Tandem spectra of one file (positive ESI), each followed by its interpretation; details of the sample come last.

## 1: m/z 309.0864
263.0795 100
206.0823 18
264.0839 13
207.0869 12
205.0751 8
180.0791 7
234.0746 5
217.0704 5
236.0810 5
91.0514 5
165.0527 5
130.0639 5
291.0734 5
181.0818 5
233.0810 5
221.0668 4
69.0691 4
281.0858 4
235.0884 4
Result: [M+H]+ of C17H12N2O4, probably Flazin, O=C(O)c1cc2c([nH]c3ccccc32)c(-c2ccc(CO)o2)n1. Estimated probability 0.80. RT = 4.1 min.
Chance of each structure for C17H12N2O4 [M+H]+: 0.80 Flazin, O=C(O)c1cc2c([nH]c3ccccc32)c(-c2ccc(CO)o2)n1; 0.20 something else
Peak assignments: 130.0639: C9H8N+ (C8H5NO4 lost); 165.0527: C9H9O3+ (C8H4N2O lost); 180.0791: C13H10N+ (C4H3NO4 lost); 206.0823: C14H10N2+•; 263.0795: C16H11N2O2+ (CH2O2 lost); 291.0734: C17H11N2O3+ (H2O lost)

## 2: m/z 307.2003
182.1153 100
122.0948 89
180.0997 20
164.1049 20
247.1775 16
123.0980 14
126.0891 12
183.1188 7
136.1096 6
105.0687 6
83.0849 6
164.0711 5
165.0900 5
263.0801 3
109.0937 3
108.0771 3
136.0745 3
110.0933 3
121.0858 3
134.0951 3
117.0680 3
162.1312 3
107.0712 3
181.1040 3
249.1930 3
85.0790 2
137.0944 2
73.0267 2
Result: Ion formula probably C17H27N2O3+. Estimated probability 0.51. RT = 4.3 min.
Peak assignments: 83.0849: C6H11+; 105.0687: C8H9+; 122.0948: C8H12N+ (C9H15NO3 lost); 126.0891: C7H12NO+ (C10H15NO2 lost); 136.1096: C9H14N+ (C8H13NO3 lost); 164.1049: C10H14NO+ (C7H13NO2 lost); 165.0900: C10H13O2+ (C7H14N2O lost); 180.0997: C10H14NO2+ (C7H13NO lost); 182.1153: C10H16NO2+ (C7H11NO lost); 247.1775: C15H23N2O+ (C2H4O2 lost)

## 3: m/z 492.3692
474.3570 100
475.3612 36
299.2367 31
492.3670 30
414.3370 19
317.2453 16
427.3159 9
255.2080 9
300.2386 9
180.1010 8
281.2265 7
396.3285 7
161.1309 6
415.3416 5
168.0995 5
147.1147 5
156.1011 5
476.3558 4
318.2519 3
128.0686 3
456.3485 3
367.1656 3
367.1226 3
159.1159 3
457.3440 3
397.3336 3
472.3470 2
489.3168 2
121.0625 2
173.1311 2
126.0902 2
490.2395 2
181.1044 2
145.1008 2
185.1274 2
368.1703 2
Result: Ion formula probably C29H50NO5+. A better scan would help confirm this. RT = 4.2 min

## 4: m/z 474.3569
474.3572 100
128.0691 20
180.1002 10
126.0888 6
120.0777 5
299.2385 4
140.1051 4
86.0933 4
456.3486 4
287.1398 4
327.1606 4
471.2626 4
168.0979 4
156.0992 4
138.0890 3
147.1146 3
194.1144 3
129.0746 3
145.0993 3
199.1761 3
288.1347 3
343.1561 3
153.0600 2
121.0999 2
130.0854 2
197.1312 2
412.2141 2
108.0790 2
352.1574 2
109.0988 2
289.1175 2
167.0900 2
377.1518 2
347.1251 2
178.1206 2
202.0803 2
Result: By mass alone: 147.1146 C11H15+, 145.0993 C11H13+, 130.0854 C6H12NO2+, 121.0999 C9H13+, 108.0790 C7H10N+. No formula scored well. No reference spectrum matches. RT = 4.0 min

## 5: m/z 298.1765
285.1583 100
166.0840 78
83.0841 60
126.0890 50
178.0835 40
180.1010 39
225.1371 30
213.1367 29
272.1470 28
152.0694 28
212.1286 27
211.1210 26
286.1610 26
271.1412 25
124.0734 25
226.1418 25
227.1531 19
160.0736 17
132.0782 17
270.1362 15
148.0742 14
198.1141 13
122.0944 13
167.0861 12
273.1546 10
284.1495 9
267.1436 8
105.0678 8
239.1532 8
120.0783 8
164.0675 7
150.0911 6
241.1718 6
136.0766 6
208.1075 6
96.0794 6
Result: By mass alone: 152.0694 C8H10NO2+, 122.0944 C8H12N+, 105.0678 C8H9+, 96.0794 C6H10N+, 83.0841 C6H11+. No formula scored well. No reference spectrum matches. RT = 4.1 min

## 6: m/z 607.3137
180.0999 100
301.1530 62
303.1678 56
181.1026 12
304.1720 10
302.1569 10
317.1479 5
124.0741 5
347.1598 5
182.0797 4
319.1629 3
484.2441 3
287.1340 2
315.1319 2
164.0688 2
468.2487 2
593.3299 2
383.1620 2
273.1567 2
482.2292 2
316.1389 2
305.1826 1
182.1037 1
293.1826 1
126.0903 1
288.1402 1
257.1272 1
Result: Ion C33H43N4O7+, likely [M+H]+ of C33H42N4O7; structure open. Estimated probability 0.87. RT = 4.4 min.
Peak assignments: 124.0741: C7H10NO+; 180.0999: C10H14NO2+; 182.0797: C9H12NO3+; 303.1678: C17H23N2O3+; 347.1598: C23H23O3+

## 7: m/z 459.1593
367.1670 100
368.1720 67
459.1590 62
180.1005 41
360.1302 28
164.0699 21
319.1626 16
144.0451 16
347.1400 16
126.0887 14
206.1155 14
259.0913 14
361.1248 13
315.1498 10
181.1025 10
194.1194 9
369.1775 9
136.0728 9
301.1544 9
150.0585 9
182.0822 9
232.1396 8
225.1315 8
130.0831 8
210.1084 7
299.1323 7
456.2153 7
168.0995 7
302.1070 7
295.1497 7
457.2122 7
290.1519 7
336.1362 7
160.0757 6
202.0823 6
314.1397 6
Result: No formula scored well. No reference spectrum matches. RT = 3.9 min

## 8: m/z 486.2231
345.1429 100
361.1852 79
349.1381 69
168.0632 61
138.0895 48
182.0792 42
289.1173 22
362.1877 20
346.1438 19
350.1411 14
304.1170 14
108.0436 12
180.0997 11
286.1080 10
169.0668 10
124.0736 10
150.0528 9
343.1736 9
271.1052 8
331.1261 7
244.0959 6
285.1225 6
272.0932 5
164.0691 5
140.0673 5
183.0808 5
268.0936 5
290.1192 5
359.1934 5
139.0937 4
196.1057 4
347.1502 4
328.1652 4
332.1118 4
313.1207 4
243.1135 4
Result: Ranked ion formulas (unconfirmed): C23H37NO8P+ 0.51. The first would be C23H36NO8P as [M+H]+. If C23H37NO8P+: fragment formulas: 359.1934 C18H32O5P+, 345.1429 C16H26O6P+, 331.1261 C15H24O6P+, 328.1652 C16H27NO4P+, 285.1225 C14H22O4P+, 271.1052 C13H20O4P+, 182.0792 C9H12NO3+, 180.0997 C10H14NO2+, 168.0632 C8H10NO3+, 164.0691 C9H10NO2+, 150.0528 C8H8NO2+, 138.0895 C8H12NO+, 124.0736 C7H10NO+, 108.0436 C6H6NO+. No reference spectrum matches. RT = 3.9 min

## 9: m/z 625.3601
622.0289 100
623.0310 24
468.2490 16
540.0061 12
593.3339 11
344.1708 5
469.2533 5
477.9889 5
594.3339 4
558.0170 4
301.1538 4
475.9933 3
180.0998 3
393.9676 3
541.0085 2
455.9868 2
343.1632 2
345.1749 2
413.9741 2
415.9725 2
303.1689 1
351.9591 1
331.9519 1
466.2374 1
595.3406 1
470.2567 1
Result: Ion formula probably C34H49N4O7+. A better scan would help confirm this. Some main peaks are unassigned, so the spectrum may be mixed. RT = 4.2 min

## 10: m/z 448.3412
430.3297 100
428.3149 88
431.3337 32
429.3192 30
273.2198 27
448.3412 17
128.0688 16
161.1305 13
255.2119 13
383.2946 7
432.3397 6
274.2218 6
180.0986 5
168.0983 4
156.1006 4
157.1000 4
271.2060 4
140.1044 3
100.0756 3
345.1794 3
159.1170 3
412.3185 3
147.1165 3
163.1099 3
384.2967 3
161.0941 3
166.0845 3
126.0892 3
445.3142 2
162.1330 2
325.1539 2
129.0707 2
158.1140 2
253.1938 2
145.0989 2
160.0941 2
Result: Ion formula C27H46NO4+; adduct and structure open. A better scan would help confirm this. RT = 4.1 min

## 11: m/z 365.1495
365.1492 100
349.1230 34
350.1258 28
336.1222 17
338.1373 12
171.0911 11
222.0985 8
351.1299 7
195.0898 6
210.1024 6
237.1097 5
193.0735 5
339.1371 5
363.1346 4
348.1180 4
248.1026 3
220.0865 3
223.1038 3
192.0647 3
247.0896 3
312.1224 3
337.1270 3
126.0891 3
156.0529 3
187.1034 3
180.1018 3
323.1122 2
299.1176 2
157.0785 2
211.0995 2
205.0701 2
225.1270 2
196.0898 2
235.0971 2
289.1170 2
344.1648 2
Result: Ion C22H17N6+, likely [M+H]+ of C22H16N6; structure open. RT = 4.0 min

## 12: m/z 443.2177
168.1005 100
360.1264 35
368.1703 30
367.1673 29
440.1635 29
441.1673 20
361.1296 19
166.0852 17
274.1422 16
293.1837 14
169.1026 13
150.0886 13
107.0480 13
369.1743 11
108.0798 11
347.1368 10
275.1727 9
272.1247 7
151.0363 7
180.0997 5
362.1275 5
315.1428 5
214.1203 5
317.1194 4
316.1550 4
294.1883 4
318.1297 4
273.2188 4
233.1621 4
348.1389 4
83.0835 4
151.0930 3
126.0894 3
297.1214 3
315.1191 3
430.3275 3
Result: By mass alone: 166.0852 C9H12NO2+, 108.0798 C7H10N+. No formula scored well. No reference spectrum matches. RT = 4.2 min

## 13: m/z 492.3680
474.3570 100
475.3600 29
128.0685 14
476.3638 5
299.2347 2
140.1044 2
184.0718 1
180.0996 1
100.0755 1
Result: Ion C29H50NO5+, likely [M+H]+ of C29H49NO5; structure open. RT = 4.0 min

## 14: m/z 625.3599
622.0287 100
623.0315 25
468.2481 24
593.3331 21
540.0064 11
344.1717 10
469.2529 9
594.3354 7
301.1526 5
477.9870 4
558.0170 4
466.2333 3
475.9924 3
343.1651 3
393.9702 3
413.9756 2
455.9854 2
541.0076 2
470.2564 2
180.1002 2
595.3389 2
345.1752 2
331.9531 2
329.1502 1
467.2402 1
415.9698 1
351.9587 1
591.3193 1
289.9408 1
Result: Ion formula C34H49N4O7+; adduct and structure open. A better scan would help confirm this. Some main peaks are unassigned, so the spectrum may be mixed. RT = 4.2 min

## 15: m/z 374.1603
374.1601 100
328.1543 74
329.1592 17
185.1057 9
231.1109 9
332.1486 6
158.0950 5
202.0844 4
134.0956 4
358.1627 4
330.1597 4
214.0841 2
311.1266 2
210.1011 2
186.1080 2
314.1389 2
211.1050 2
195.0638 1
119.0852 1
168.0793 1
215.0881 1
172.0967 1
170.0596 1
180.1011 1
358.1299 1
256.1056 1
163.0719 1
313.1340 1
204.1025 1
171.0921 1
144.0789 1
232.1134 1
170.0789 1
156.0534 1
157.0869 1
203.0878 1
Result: Neutral losses: CH2O2 to 328.1543. By mass alone: 158.0950 C11H12N+. Ranked ion formulas (unconfirmed): C19H25N3O3P+ 0.16. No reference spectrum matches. RT = 3.8 min

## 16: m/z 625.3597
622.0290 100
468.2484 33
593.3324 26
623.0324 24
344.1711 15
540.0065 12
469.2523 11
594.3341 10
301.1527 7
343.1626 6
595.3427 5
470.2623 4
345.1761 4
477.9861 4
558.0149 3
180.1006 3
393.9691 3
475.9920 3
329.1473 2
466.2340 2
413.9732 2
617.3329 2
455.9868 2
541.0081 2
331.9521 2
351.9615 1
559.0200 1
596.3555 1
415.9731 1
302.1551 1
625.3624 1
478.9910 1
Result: Ion formula C34H49N4O7+; adduct and structure open. A better scan would help confirm this. Some main peaks are unassigned, so the spectrum may be mixed. RT = 4.1 min

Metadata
Source: Homo sapiens
Instrument: maXis
Preparation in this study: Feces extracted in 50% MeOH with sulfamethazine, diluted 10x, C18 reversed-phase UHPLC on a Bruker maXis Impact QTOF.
This injection: clinical group: HIV infection with opioid and methamphetamine addiction; material: feces; method: C18 RP-UHPLC, Bruker maXis Impact; treatment: no buffer; extract: 50% methanol
Dataset: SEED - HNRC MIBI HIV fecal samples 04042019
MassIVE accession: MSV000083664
